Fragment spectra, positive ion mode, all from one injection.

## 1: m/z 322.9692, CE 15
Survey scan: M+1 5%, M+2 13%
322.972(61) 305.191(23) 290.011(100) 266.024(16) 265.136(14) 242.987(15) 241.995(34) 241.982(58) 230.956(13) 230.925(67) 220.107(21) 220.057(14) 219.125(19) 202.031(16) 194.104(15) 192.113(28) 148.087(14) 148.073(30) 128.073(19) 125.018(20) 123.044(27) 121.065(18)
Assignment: Low-mass fragments fit 121.065 C8H9O+. No confident formula. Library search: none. Retention 9.3 min.

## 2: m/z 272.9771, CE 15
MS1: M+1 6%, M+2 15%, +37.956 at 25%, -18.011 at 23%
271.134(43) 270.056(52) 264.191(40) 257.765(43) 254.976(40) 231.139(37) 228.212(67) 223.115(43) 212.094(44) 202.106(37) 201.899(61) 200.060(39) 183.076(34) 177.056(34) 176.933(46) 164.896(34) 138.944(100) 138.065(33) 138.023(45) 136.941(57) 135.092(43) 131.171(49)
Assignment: No confident formula. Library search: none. Retention 9.4 min.

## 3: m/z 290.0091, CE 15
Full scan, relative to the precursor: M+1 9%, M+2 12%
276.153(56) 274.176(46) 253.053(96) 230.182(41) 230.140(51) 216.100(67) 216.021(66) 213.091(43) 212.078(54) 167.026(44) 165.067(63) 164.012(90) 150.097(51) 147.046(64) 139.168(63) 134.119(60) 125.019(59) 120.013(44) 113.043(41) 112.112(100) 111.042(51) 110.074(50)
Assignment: Ion formula probably C8H13KNO6S+. This ion alone may not settle the call. Some main peaks are unassigned, so the spectrum may be mixed. Retention 9.2 min.

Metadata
MS platform: Waters SYNAPT G2-S
